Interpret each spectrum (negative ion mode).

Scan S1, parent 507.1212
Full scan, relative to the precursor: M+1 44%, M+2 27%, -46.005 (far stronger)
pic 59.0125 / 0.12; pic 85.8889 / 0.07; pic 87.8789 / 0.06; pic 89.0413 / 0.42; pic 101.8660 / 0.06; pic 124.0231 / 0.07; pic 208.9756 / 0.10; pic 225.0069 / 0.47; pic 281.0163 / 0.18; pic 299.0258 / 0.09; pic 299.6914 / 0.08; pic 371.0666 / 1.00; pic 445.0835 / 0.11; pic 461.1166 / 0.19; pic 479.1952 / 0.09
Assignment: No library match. No confident formula. Losses from the precursor: CH2O2 to 461.1166. tR 161 s.

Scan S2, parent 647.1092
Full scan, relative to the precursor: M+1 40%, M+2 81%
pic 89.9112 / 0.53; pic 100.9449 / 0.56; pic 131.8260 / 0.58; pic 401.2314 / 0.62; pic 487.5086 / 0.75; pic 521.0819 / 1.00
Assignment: Reads as inorganic or metal-containing ion. tR 164 s.

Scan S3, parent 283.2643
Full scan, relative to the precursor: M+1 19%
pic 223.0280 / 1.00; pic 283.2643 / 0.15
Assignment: Best ion formula, uncertain: C18H35O2-. Much of the strong signal is not assigned to this ion. tR 165 s.

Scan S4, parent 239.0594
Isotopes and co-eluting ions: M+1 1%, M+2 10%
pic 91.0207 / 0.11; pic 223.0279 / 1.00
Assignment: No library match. Formula candidates: C11H12ClN2O2- (score 0.67, explains 93%). If right, neutral C11H13ClN2O2, [M-H]-. tR 165 s.

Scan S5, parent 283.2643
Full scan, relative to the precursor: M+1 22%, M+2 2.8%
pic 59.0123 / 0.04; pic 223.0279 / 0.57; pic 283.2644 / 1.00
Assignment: Best ion formula, uncertain: C18H35O2-. tR 174 s.

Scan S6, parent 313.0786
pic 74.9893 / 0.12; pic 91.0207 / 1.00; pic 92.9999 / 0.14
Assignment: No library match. Formula candidates: C14H18ClN2O2S- (score 0.42, explains 95%). tR 175 s.

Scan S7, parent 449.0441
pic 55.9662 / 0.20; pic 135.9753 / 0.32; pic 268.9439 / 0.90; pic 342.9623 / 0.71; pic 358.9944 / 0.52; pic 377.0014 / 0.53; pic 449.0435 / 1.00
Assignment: Reads as inorganic or metal-containing ion. This scan alone may not settle the call. tR 176 s.

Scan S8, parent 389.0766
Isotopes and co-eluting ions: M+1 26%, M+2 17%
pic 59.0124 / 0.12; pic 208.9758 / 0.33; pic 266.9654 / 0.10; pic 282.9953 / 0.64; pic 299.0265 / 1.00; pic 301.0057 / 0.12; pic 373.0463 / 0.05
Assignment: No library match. Formula candidates: C13H17N4O8S- (score 0.09, explains 76%). tR 177 s.

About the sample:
Organism: Homo sapiens
Mass spectrometer: Thermo Scientific Q Exactive Orbitrap
Study design: Phase I dose-escalation trial of intracerebroventricular transplantation of allogeneic neural stem cells in patients with secondary progressive multiple sclerosis. CSF was profiled by metabolomics and lipidomics at run-in and at follow-up times after transplantation to see time and dose responses.
Clinical group: secondary progressive multiple sclerosis
Material: cerebrospinal fluid
Treatment: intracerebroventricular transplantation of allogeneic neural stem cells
Time: 6 months after transplantation
Method: lipidomics negative mode
Title: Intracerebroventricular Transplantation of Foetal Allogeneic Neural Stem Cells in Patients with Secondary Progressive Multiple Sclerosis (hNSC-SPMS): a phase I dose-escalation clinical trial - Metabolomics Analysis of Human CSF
